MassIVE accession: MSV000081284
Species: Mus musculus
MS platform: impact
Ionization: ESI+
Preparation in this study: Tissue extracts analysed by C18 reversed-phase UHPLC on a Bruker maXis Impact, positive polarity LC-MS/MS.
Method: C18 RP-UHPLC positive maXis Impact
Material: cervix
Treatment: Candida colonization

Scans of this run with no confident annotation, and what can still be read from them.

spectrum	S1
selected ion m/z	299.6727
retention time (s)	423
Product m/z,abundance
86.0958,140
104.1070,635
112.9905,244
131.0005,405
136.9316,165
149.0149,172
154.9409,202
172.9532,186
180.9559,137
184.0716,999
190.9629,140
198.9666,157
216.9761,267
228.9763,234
Small ions: 86.0958 C5H12N+. Formula: undetermined. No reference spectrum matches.

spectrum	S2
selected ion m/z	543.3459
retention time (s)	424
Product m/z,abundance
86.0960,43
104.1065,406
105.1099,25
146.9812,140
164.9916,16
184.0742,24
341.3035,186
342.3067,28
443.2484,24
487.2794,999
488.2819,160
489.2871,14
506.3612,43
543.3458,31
Small ions: 104.1065 C5H14NO+. Ranked ion formulas (unconfirmed): C28H51N2O6S+ (66% of fragment height). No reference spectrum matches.

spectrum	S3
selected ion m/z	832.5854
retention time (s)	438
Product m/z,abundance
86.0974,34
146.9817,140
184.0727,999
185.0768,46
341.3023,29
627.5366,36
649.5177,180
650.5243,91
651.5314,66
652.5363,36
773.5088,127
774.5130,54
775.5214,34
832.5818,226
Neutral losses: C3H9N to 773.5088. Best ion formula, uncertain: C46H84NNaO8P+.

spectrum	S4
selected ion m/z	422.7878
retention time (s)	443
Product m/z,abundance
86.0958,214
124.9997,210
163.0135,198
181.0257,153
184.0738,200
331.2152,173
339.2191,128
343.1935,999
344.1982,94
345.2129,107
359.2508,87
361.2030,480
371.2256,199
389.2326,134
Small ions: 86.0958 C5H12N+. Formula: undetermined. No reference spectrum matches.

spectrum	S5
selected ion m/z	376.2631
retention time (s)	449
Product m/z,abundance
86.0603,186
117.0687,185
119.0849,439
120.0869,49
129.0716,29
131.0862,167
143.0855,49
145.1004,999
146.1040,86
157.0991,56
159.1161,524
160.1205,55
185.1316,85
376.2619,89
Best ion formula, uncertain: C26H34NO+.

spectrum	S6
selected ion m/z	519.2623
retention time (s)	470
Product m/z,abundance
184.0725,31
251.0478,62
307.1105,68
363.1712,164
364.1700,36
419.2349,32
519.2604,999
Best ion formula, uncertain: C32H36N2NaO3+. This ion alone may not settle the call.

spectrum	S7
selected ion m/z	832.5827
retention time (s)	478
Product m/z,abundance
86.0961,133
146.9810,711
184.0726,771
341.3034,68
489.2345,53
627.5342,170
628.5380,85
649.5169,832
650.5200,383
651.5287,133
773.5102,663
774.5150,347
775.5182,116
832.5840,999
Neutral losses: C3H9N to 773.5102. Best ion formula, uncertain: C46H84NNaO8P+. Likely class: Glycerophospholipids.

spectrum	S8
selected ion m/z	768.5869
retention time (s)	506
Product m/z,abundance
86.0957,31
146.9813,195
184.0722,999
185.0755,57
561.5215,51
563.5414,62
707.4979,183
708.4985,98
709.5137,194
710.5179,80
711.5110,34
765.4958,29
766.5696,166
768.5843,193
Neutral losses: C3H9N to 709.5137. Likely the lipid PC O-36:4 (C44H82NO7P, [M+H]+). A better scan would help confirm this.
